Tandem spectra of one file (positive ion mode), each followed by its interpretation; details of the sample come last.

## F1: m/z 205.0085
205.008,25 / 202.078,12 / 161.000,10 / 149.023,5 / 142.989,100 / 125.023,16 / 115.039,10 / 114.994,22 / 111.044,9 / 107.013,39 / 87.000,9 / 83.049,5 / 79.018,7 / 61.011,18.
Reads as calcium adduct ion (CaC5H11NO3S+). Confidence 0.60. It comes off at 1.3 min.

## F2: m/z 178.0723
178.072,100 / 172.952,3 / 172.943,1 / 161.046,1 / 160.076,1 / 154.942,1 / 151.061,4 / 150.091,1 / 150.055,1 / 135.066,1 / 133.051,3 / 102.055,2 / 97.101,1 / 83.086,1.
Ion C7H8N5O+, likely [M+H]+ of C7H7N5O; structure open. It comes off at 1.4 min.

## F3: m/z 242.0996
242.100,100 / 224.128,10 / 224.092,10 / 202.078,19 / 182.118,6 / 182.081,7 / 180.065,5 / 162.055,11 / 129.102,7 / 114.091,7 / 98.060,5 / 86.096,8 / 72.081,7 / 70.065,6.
Fragments with one fitting formula: 114.091 C6H12NO+, 98.060 C5H8NO+, 86.096 C5H12N+, 72.081 C4H10N+, 70.065 C4H8N+. It comes off at 1.4 min.

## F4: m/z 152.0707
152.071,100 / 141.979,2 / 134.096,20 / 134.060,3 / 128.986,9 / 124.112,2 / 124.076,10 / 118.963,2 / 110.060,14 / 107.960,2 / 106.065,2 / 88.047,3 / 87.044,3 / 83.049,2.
Ion C8H10NO2+, likely [M+H]+ of C8H9NO2; structure open. It comes off at 1.4 min.

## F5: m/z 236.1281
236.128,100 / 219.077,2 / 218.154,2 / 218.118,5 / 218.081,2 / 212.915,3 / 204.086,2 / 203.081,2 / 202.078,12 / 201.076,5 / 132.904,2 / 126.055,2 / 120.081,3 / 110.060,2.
Ion formula probably C13H18NO3+. It comes off at 1.4 min.

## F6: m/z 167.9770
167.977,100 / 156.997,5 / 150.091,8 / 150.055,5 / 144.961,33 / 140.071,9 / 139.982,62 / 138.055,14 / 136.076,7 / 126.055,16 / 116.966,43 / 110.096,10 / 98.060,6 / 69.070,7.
Reads as inorganic or metal-containing ion. This scan alone may not settle the call. Confidence 0.78. It comes off at 1.4 min.

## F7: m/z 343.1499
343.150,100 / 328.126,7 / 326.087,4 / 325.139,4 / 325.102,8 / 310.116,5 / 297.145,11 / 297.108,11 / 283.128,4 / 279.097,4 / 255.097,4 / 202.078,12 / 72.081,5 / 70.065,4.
Ion C15H23N2O7+, likely [M+H]+ of C15H22N2O7; structure open. Likely class: Carboxylic acids and derivatives. This scan alone may not settle the call. Confidence 0.91. It comes off at 1.4 min.
Peak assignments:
- 70.065 = C4H8N+
- 72.081 = C4H10N+
- 255.097 = C11H15N2O5+ (C4H8O2 lost)
- 279.097 = C13H15N2O5+ (C2H8O2 lost)
- 283.128 = C13H19N2O5+ (C2H4O2 lost)
- 297.108 = C13H17N2O6+ (C2H6O lost)
- 297.145 = C14H21N2O5+ (CH2O2 lost)
- 310.116 = C14H18N2O6+•
- 325.139 = C15H21N2O6+ (H2O lost)
- 328.126 = C14H20N2O7+•
- 343.150 = C15H23N2O7+ precursor

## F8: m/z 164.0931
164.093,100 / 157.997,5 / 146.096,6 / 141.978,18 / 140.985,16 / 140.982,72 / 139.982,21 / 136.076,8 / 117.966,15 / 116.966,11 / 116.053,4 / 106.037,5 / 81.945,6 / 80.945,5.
Fragments with one fitting formula: 136.076 C8H10NO+. It comes off at 1.4 min.

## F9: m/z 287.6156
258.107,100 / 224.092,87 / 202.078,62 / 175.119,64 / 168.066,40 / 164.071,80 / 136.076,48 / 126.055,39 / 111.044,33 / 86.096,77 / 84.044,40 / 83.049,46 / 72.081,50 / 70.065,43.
Fragments with one fitting formula: 86.096 C5H12N+, 84.044 C4H6NO+, 83.049 C5H7O+, 72.081 C4H10N+, 70.065 C4H8N+. It comes off at 1.4 min.

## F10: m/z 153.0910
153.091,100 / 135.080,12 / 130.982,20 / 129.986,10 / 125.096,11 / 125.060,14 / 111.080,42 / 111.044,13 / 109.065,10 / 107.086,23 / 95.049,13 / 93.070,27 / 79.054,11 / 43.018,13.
Ion C9H13O2+, likely [M+H]+ of C9H12O2; structure open. Confidence 0.72. It comes off at 1.5 min.
Peak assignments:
- 43.018 = C2H3O+
- 79.054 = C6H7+ (C3H6O2 lost)
- 93.070 = C7H9+ (C2H4O2 lost)
- 95.049 = C6H7O+ (C3H6O lost)
- 107.086 = C8H11+ (CH2O2 lost)
- 109.065 = C7H9O+ (C2H4O lost)
- 111.044 = C6H7O2+ (C3H6 lost)
- 111.080 = C7H11O+ (C2H2O lost)
- 125.060 = C7H9O2+ (C2H4 lost)
- 125.096 = C8H13O+ (CO lost)
- 135.080 = C9H11O+ (H2O lost)
- 153.091 = C9H13O2+ precursor

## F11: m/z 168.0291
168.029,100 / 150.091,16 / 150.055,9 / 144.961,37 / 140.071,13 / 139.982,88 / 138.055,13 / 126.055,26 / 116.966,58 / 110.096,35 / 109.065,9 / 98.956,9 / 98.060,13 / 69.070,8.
Ion formula probably C7H6NO4+. This spectrum alone may not be enough to confirm it. It comes off at 1.5 min.

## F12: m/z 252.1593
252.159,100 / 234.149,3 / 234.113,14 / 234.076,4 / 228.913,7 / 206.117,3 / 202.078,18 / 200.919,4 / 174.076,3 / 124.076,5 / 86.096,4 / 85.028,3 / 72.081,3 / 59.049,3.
Ion formula probably C14H22NO3+. This scan alone may not settle the call. It comes off at 1.5 min.

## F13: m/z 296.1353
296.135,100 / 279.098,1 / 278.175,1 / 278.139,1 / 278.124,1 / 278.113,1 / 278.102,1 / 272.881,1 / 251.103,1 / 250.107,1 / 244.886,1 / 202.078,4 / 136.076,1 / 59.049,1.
Losses from the precursor: H2O to 278.124. Fragments with one fitting formula: 136.076 C8H10NO+, 59.049 C3H7O+. It comes off at 1.5 min.

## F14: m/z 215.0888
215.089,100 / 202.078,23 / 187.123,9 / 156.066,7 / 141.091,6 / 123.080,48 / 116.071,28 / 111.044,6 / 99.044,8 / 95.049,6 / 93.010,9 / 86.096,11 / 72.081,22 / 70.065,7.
Fragments with one fitting formula: 156.066 C7H10NO3+, 72.081 C4H10N+, 70.065 C4H8N+. It comes off at 1.6 min.

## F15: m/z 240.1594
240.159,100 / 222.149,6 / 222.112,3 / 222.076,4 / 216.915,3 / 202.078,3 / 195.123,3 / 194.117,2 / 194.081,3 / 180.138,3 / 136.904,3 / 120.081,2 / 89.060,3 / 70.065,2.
Ion formula probably C13H22NO3+. Confidence 0.84. It comes off at 1.6 min.
Peak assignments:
- 70.065 = C4H8N+
- 120.081 = C8H10N+
- 180.138 = C11H18NO+ (C2H4O2 lost)
- 194.117 = C11H16NO2+ (C2H6O lost)
- 222.149 = C13H20NO2+ (H2O lost)
- 240.159 = C13H22NO3+ precursor

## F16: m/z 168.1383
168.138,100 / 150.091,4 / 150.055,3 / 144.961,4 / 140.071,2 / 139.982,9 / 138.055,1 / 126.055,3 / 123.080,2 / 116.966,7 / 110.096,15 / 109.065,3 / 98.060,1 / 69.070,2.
Composition C10H18NO+; not identified further. It comes off at 1.6 min.

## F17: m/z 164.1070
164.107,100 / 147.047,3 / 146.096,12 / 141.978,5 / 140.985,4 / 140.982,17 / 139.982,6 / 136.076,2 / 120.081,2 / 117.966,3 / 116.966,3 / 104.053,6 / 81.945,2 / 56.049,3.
Ion formula probably C10H14NO+. It comes off at 1.6 min.

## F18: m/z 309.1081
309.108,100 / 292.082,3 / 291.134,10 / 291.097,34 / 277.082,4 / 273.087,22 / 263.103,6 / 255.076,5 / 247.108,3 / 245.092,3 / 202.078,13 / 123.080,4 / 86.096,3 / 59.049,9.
Ion C14H17N2O6+, likely [M+H]+ of C14H16N2O6; structure open. Confidence 0.73. It comes off at 1.6 min.
Candidates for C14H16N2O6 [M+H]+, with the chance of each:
- Indicaxanthin, O=C([O-])C1=CC(=CC=[N+]2CCCC2C(=O)O)CC(C(=O)O)N1, p=18%
- other, p=82%
Peak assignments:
- 59.049 = C3H7O+
- 86.096 = C5H12N+
- 245.092 = C13H13N2O3+ (CH2O2 + H2O lost)
- 247.108 = C13H15N2O3+ (CH2O3 lost)
- 255.076 = C14H11N2O3+ (3 H2O lost)
- 263.103 = C13H15N2O4+ (CH2O2 lost)
- 273.087 = C14H13N2O4+ (2 H2O lost)
- 277.082 = C13H13N2O5+ (CH4O lost)
- 291.097 = C14H15N2O5+ (H2O lost)
- 292.082 = C14H14NO6+ (NH3 lost)
- 309.108 = C14H17N2O6+ precursor

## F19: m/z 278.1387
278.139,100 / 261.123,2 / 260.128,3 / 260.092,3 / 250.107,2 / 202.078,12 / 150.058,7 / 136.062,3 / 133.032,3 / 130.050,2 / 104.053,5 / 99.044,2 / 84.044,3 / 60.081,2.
Composition C15H20NO4+; not identified further. This scan alone may not settle the call. It comes off at 1.6 min.

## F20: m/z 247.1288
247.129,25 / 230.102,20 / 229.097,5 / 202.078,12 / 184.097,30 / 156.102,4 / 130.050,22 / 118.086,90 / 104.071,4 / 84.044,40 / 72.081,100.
[M+H]+ of C10H18N2O5, probably gamma-glutamylvaline, CC(C)C(NC(=O)CCC(N)C(=O)O)C(=O)O. Likely class: Carboxylic acids and derivatives. Confidence 0.70. It comes off at 1.6 min.
Candidates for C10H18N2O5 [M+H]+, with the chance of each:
- gamma-glutamylvaline, CC(C)C(NC(=O)CCC(N)C(=O)O)C(=O)O, p=70%
- 2-amino-5-[[(1S)-1-carboxybutyl]amino]-5-oxopentanoic acid, CCCC(NC(=O)CCC(N)C(=O)O)C(=O)O, p=4%
- other, p=26%
Peak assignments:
- 72.081 = C4H10N+ valine immonium
- 84.044 = C4H6NO+
- 104.071 = C4H10NO2+ (*CCC(N)C(=O)O)
- 118.086 = C5H12NO2+ (*NC(C(=O)O)C(C)C)
- 130.050 = C5H8NO3+ (*C(=O)CCC(N)C(=O)O)
- 156.102 = C8H14NO2+ (C2H5NO3 lost)
- 184.097 = C9H14NO3+ (CH5NO2 lost)
- 230.102 = C10H16NO5+ (NH3 lost)
- 247.129 = C10H19N2O5+ precursor

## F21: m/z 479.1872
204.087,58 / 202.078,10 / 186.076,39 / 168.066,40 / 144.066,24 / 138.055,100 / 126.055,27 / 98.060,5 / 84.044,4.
Likely (NAG)(NAM)-None, CC(=O)NC1C(OC2C(CO)OC(O)C(NC(C)=O)C2OC(C)C(=O)O)OC(CO)C(O)C1O or a close isomer (C19H32N2O13, [M+H-H2O]+). Likely class: Organooxygen compounds. Confidence 0.82. It comes off at 1.7 min.
Candidates, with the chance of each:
- (NAG)(NAM)-None, CC(=O)NC1C(OC2C(CO)OC(O)C(NC(C)=O)C2OC(C)C(=O)O)OC(CO)C(O)C1O as [M+H-H2O]+, p=48%
- (NAG)(anNAM)-None, CC(=O)NC1C(OC2C3COC(O3)C(NC(C)=O)C2OC(C)C(=O)O)OC(CO)C(O)C1O as [M+H]+, p=7%
- beta-MurNAc-(1->4)-GlcpNAc, CC(=O)NC1C(O)OC(CO)C(OC2OC(CO)C(O)C(OC(C)C(=O)O)C2NC(C)=O)C1O as [M+H-H2O]+, p=7%
- CC(=O)NC1C(OC(=O)C(C)OC2C(O)C(CO)OC(O)C2NC(C)=O)OC(CO)C(O)C1O as [M+H-H2O]+, p=3%
- other, p=35%
Peak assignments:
- 84.044 = C4H6NO+
- 98.060 = C5H8NO+
- 126.055 = C6H8NO2+
- 138.055 = C7H8NO2+
- 144.066 = C6H10NO3+
- 168.066 = C8H10NO3+
- 186.076 = C8H12NO4+
- 204.087 = C8H14NO5+

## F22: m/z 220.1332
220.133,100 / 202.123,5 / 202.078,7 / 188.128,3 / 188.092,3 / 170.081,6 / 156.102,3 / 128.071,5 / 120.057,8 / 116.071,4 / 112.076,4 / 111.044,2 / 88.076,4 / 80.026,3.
Ion C13H18NO2+, likely [M+H]+ of C13H17NO2; structure open. Confidence 0.75. It comes off at 1.7 min.
Peak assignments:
- 80.026 = C5H4O+•
- 88.076 = C4H10NO+
- 111.044 = C6H7O2+
- 112.076 = C6H10NO+
- 116.071 = C5H10NO2+
- 120.057 = C8H8O+•
- 128.071 = C6H10NO2+ (C7H8 lost)
- 156.102 = C8H14NO2+ (C5H4 lost)
- 202.123 = C13H16NO+ (H2O lost)
- 220.133 = C13H18NO2+ precursor

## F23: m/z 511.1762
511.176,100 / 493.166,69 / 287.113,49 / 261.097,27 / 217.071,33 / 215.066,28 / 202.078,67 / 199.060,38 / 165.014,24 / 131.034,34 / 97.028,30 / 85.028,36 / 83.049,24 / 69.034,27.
Tentative formulas, best first: C21H36O10PS+, score 0.24. Losses from the precursor: H2O to 493.166. Fragments with one fitting formula: 131.034 C5H7O4+, 97.028 C5H5O2+, 85.028 C4H5O2+, 83.049 C5H7O+, 69.034 C4H5O+. It comes off at 1.7 min.

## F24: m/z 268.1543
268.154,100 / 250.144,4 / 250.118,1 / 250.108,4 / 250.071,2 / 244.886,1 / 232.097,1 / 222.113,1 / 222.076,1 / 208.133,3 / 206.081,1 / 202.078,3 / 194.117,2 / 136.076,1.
Ion formula probably C14H22NO4+. Confidence 0.59. It comes off at 1.7 min.
Peak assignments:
- 136.076 = C8H10NO+
- 194.117 = C11H16NO2+ (C3H6O2 lost)
- 206.081 = C11H12NO3+ (C3H10O lost)
- 208.133 = C12H18NO2+ (C2H4O2 lost)
- 222.113 = C12H16NO3+ (C2H6O lost)
- 250.144 = C14H20NO3+ (H2O lost)
- 268.154 = C14H22NO4+ precursor

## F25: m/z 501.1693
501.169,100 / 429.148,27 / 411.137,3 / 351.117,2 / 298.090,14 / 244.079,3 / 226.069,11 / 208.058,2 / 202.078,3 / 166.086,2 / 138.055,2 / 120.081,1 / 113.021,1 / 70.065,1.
[M+Na]+ of C19H30N2O12, probably (NAG)(anNAM)-None, CC(=O)NC1C(OC2C3COC(O3)C(NC(C)=O)C2OC(C)C(=O)O)OC(CO)C(O)C1O. Confidence 0.76. It comes off at 1.7 min.
Candidates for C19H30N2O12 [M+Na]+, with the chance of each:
- (NAG)(anNAM)-None, CC(=O)NC1C(OC2C3COC(O3)C(NC(C)=O)C2OC(C)C(=O)O)OC(CO)C(O)C1O, p=76%
- other, p=24%
Peak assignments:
- 120.081 = C8H10N+
- 138.055 = C7H8NO2+
- 166.086 = C9H12NO2+
- 208.058 = C8H11NNaO4+
- 226.069 = C8H13NNaO5+
- 244.079 = C8H15NNaO6+
- 298.090 = C11H17NNaO7+
- 351.117 = C14H20N2NaO7+
- 411.137 = C16H24N2NaO9+ (C3H6O3 lost)
- 429.148 = C16H26N2NaO10+ (C3H4O2 lost)
- 501.169 = C19H30N2NaO12+ precursor

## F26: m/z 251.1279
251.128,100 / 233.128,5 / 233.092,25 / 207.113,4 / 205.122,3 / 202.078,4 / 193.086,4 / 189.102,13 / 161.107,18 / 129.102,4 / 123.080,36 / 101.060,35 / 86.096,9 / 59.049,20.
Fragments with one fitting formula: 161.107 C10H13N2+, 129.102 C6H13N2O+, 101.060 C5H9O2+, 86.096 C5H12N+, 59.049 C3H7O+. It comes off at 1.7 min.

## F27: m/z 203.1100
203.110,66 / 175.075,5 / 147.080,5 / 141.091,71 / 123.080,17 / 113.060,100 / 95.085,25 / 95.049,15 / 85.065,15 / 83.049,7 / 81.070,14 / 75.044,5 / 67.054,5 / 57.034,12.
Ion C10H19O2S+, likely [M]+ of C10H19O2S; structure open. Confidence 0.85. It comes off at 1.7 min.
Peak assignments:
- 57.034 = C3H5O+
- 67.054 = C5H7+
- 75.044 = C3H7O2+
- 81.070 = C6H9+
- 83.049 = C5H7O+
- 85.065 = C5H9O+
- 95.049 = C6H7O+
- 95.085 = C7H11+
- 113.060 = C6H9O2+ (C4H10S lost)
- 141.091 = C8H13O2+ (C2H6S lost)
- 203.110 = C10H19O2S+ precursor

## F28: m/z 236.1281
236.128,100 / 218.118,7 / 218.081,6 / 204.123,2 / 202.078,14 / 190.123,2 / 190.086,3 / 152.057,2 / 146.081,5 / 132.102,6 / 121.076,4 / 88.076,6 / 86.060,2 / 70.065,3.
Ion formula probably C13H18NO3+. Confidence 0.65. It comes off at 1.7 min.
Peak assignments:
- 70.065 = C4H8N+
- 86.060 = C4H8NO+
- 88.076 = C4H10NO+
- 132.102 = C6H14NO2+
- 146.081 = C6H12NO3+ (C7H6 lost)
- 190.086 = C11H12NO2+ (C2H6O lost)
- 190.123 = C12H16NO+ (CH2O2 lost)
- 218.118 = C13H16NO2+ (H2O lost)
- 236.128 = C13H18NO3+ precursor

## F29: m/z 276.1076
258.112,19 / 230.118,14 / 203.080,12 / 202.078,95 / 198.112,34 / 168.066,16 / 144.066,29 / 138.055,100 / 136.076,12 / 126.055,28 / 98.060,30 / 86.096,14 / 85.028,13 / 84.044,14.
Ion C11H18NO7+, likely [M+H]+ of C11H17NO7; structure open. Confidence 0.81. It comes off at 1.8 min.
Peak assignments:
- 84.044 = C4H6NO+
- 85.028 = C4H5O2+
- 86.096 = C5H12N+
- 98.060 = C5H8NO+
- 126.055 = C6H8NO2+
- 136.076 = C8H10NO+
- 138.055 = C7H8NO2+
- 144.066 = C6H10NO3+
- 168.066 = C8H10NO3+
- 198.112 = C10H16NO3+ (CH2O4 lost)

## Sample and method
Source given for the study: environmental samples
Sample: extract: PPL solid-phase extraction; material: algae extract 45% in marine DOM; method: laboratory 19
Data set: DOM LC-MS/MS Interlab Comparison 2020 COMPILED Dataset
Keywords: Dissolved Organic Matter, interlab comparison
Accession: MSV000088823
